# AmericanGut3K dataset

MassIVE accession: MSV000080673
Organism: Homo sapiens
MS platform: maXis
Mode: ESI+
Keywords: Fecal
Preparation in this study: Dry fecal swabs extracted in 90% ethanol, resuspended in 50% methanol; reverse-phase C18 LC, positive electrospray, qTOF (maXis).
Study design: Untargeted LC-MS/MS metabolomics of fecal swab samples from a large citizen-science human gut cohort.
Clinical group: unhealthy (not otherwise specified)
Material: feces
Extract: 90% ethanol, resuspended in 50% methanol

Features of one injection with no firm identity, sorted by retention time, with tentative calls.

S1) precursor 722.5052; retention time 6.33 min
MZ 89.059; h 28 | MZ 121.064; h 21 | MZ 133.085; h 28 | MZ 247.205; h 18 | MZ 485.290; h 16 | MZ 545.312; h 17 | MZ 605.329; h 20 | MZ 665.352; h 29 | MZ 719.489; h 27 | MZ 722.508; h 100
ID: Composition C37H72NO12+; not identified further.

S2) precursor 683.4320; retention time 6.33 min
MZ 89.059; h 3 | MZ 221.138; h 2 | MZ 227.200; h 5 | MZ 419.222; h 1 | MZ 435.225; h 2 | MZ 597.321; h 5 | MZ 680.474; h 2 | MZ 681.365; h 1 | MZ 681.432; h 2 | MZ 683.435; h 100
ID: Ion C35H64NaO11+, likely [M+Na]+ of C35H64O11; structure open. Another ion of the same compound would help confirm this. Estimated probability 0.86.
Annotated peaks: 89.059: C4H9O2+; 221.138: C10H21O5+; 227.200: C14H27O2+; 419.222: C18H36NaO9+; 597.321: C29H50NaO11+; 683.435: C35H64NaO11+ precursor

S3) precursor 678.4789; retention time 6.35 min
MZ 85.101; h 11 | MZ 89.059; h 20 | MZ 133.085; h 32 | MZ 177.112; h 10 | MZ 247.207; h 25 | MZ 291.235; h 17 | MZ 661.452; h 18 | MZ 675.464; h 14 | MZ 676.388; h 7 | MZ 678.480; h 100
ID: Ion C35H68NO11+, likely [M+NH4]+ of C35H64O11; structure open. Estimated probability 0.73.
Annotated peaks: 85.101: C6H13+; 89.059: C4H9O2+; 133.085: C6H13O3+; 177.112: C8H17O4+; 247.207: C17H27O+; 661.452: C35H65O11+; 678.480: C35H68NO11+ precursor
Possible structures for C35H64O11 [M+NH4]+ (probability): 26% CCCCCCCCCc1ccc(OCCOCCOCCOCCOCCOCCOCCOCCOCCOCCO)cc1; 19% CCCCCCC(C)(C)c1ccc(OCCOCCOCCOCCOCCOCCOCCOCCOCCOCCO)cc1; 55% not listed

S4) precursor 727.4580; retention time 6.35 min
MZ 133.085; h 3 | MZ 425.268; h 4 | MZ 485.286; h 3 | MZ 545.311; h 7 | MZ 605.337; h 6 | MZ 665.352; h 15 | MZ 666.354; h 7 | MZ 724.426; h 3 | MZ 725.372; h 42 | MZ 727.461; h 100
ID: Ion formula probably C37H68NaO12+. Another ion of the same compound would help confirm this.

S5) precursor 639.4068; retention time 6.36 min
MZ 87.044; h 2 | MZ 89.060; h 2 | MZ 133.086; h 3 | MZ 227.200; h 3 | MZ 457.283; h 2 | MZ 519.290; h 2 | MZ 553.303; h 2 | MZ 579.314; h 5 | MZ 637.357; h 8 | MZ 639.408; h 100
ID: Ion formula probably C33H60NaO10+. A better scan would help confirm this.

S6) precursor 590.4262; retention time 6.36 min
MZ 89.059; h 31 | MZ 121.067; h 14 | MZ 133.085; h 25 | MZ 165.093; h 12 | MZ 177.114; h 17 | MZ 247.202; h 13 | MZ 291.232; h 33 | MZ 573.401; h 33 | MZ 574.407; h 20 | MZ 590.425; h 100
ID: Ion formula probably C31H60NO9+. Estimated probability 0.79.
Annotated peaks: 291.232: C19H31O2+; 573.401: C31H57O9+; 590.425: C31H60NO9+ precursor

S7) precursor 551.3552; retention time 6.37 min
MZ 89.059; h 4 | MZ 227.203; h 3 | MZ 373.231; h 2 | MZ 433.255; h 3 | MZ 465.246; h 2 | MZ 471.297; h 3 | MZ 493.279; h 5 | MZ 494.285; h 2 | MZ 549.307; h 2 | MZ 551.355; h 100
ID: Ion C29H52NaO8+, likely [M+Na]+ of C29H52O8; structure open. Another ion of the same compound would help confirm this. Estimated probability 0.89.
Annotated peaks: 433.255: C23H38NaO6+; 465.246: C23H38NaO8+; 471.297: C25H43O8+; 493.279: C25H42NaO8+; 551.355: C29H52NaO8+ precursor

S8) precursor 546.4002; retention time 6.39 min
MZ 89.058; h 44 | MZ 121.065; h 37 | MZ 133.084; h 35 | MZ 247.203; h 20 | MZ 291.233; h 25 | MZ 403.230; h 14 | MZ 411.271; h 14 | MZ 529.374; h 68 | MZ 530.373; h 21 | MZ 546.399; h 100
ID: Composition C29H56NO8+; not identified further. A better scan would help confirm this.
